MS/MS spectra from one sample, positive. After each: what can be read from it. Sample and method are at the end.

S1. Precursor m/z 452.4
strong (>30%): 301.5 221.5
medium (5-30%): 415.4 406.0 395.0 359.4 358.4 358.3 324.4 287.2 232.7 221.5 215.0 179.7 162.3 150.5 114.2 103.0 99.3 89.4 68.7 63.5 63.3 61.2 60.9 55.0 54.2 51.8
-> Composition C24H54NO6+; not identified further. This scan alone may not settle the call. The spectrum may be mixed. Retention 3.0 min. Energy setting: 30.

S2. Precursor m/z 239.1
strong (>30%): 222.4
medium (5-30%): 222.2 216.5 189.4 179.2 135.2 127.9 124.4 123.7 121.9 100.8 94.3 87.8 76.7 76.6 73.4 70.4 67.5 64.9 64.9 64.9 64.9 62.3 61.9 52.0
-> Composition C10H23O6+; not identified further. This scan alone may not settle the call. The spectrum may be mixed. Retention 3.2 min. Energy setting: 30.

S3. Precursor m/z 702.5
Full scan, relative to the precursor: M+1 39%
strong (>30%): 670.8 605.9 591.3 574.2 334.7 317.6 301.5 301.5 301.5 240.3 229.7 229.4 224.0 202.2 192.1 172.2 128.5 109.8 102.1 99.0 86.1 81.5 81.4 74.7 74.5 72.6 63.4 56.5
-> Tentative composition C35H76NO12+. This scan alone may not settle the call. Retention 3.0 min. Energy setting: 30.

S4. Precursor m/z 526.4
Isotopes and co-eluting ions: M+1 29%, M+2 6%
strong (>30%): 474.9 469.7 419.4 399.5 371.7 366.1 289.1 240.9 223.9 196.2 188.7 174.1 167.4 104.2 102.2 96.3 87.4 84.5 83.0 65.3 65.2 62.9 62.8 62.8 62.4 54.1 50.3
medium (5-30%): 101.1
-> Composition C27H60NO8+; not identified further. This scan alone may not settle the call. Retention 3.2 min. Energy setting: 30.

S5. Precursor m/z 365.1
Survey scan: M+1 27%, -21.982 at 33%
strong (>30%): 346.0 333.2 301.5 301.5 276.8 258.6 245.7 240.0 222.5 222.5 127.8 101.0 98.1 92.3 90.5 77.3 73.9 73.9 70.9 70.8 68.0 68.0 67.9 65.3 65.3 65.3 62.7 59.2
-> Tentative composition C20H22NaO5+. Another ion of the same compound would help confirm this. Retention 3.0 min. Energy setting: 30.

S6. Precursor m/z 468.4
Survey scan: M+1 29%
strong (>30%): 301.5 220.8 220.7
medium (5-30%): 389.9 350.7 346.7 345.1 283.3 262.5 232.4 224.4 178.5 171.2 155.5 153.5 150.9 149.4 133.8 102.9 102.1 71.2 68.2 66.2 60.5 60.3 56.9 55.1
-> Composition C24H54NO7+; not identified further. This scan alone may not settle the call. Retention 2.9 min. Energy setting: 30.

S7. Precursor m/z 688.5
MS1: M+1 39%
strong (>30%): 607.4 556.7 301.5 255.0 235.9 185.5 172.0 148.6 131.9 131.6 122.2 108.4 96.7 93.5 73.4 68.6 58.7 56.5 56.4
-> Tentative composition C34H74NO12+. This scan alone may not settle the call. Retention 3.1 min. Energy setting: 30.

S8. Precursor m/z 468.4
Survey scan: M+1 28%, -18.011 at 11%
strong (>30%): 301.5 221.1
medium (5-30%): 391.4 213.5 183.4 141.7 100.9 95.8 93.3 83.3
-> Composition C24H54NO7+; not identified further. This scan alone may not settle the call. Retention 3.1 min. Energy setting: 30.

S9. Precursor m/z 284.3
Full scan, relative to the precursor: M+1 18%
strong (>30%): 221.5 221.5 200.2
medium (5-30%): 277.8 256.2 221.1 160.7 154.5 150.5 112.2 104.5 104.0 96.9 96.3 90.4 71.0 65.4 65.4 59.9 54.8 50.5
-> Tentative composition C18H38NO+. Another ion of the same compound would help confirm this. Retention 2.9 min. Energy setting: 30.

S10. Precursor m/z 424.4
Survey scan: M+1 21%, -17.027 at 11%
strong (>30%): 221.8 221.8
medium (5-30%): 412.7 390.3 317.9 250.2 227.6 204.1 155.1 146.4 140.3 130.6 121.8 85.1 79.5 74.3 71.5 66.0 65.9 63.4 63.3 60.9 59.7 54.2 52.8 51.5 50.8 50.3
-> Composition C22H50NO6+; not identified further. This scan alone may not settle the call. Retention 2.9 min. Energy setting: 30.

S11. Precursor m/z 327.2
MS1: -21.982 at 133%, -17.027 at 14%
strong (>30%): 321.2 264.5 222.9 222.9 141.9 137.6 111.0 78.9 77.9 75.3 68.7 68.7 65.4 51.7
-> Tentative composition C17H36NaO4+. Another ion of the same compound would help confirm this. Retention 3.1 min. Energy setting: 30.

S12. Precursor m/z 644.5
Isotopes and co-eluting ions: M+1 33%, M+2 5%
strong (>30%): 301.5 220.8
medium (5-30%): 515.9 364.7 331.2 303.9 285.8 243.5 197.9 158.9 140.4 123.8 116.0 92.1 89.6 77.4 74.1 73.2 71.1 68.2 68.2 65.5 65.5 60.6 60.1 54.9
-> Tentative composition C32H70NO11+. This scan alone may not settle the call. Retention 3.0 min. Energy setting: 30.

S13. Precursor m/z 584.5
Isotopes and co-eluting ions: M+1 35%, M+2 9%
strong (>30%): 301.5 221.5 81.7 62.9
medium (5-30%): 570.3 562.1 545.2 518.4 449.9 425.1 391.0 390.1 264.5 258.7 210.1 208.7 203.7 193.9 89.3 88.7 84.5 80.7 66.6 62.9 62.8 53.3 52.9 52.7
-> Composition C30H66NO9+; not identified further. This scan alone may not settle the call. Retention 3.0 min. Energy setting: 30.

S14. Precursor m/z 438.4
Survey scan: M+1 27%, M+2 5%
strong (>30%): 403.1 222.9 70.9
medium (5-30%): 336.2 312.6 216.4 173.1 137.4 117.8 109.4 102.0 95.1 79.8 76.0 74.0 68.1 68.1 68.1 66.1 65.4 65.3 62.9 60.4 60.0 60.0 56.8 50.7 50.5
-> Composition C23H52NO6+; not identified further. This scan alone may not settle the call. Retention 3.0 min. Energy setting: 30.

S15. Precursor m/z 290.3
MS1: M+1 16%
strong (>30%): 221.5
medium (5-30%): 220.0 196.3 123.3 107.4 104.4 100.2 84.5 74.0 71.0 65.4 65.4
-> Tentative composition C16H36NO3+. This scan alone may not settle the call. Retention 2.8 min. Energy setting: 30.

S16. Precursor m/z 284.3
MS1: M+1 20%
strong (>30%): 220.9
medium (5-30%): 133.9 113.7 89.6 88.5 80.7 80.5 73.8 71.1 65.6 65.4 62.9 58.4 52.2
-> Tentative composition C18H38NO+. Another ion of the same compound would help confirm this. Retention 3.0 min. Energy setting: 30.

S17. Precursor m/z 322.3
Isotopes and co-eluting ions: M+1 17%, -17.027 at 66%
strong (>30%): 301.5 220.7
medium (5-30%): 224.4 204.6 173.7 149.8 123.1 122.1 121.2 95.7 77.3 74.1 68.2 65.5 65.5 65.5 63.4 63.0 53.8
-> Reads as siloxane background ion. This scan alone may not settle the call. Retention 3.1 min. Energy setting: 30.

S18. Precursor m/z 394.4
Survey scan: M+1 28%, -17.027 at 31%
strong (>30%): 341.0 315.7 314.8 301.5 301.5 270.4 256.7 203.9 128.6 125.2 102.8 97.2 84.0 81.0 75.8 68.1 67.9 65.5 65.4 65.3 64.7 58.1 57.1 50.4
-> Composition C21H48NO5+; not identified further. This scan alone may not settle the call. Retention 3.1 min. Energy setting: 30.

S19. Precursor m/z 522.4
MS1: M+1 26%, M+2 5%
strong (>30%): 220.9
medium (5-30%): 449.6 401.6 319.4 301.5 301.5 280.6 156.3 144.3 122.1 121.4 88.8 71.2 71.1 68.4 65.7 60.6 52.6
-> Composition C26H53NO7P+; not identified further. This scan alone may not settle the call. Retention 3.1 min. Energy setting: 30.

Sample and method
Mass spectrometer: Thermo Q Exactive HF-X Orbitrap
Preparation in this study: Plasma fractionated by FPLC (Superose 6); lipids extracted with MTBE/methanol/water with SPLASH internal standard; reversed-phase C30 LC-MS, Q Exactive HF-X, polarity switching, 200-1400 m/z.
Method: reversed phase C30, polarity switching
Run type: pooled QC
Run details: sec fraction: QC Pool; chromatography: Reversed phase; Thermo Accucore C30 (150 x 2.1 mm, 2.6 µm); material: Blood (plasma)
Title: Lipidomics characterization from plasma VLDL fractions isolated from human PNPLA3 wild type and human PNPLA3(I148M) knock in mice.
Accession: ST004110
